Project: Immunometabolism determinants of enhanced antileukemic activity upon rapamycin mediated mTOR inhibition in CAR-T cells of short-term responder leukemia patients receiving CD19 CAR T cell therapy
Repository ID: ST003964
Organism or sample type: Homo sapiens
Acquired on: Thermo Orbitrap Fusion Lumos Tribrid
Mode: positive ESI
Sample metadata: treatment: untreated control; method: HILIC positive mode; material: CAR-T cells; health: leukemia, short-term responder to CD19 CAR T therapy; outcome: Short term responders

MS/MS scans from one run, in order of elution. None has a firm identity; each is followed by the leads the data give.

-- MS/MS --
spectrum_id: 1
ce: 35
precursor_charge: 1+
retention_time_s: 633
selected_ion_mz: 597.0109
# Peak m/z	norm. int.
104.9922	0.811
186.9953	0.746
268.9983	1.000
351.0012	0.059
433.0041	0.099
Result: Reads as salt cluster ion (C14H21O14Na8+). (p = 0.94)

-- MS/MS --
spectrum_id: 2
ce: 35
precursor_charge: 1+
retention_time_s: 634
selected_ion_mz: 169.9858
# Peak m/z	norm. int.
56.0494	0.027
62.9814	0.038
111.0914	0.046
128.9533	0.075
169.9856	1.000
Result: Reads as inorganic or metal-containing ion. This scan alone may not settle the call. (p = 0.78)

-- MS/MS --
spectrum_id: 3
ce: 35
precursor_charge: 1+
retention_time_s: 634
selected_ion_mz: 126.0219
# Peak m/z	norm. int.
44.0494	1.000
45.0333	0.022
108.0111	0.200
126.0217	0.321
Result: Mass differences fit H2O to 108.0111. [M+H]+ of C2H7NO3S, probably Taurine, NCCS(=O)(=O)O. (p = 0.82).
Structure candidates for C2H7NO3S [M+H]+, most likely first: Taurine, NCCS(=O)(=O)O: 0.82; something else: 0.18

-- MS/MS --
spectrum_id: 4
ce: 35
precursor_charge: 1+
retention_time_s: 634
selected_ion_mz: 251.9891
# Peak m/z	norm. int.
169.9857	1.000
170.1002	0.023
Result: Reads as inorganic or metal-containing ion. This scan alone may not settle the call. (p = 0.78)

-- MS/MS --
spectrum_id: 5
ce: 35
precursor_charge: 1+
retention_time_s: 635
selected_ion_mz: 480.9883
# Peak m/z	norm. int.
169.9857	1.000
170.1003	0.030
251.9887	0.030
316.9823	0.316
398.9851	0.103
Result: Reads as inorganic or metal-containing ion. (p = 0.80)

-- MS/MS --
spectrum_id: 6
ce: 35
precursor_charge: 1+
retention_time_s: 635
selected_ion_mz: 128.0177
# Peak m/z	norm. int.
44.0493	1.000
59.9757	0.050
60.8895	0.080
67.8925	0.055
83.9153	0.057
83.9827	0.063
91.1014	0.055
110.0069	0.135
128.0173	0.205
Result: Mass differences fit H2O to 110.0069. No confident formula. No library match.

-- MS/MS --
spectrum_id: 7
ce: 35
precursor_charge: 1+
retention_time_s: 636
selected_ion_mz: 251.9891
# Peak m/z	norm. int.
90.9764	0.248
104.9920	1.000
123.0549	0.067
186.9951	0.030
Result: Reads as inorganic or metal-containing ion. This scan alone may not settle the call. (p = 0.78)

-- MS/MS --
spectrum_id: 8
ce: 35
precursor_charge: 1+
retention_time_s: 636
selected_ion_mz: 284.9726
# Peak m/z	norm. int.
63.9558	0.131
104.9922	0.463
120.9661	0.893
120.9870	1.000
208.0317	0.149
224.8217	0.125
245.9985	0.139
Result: Reads as inorganic or metal-containing ion. (p = 0.80)
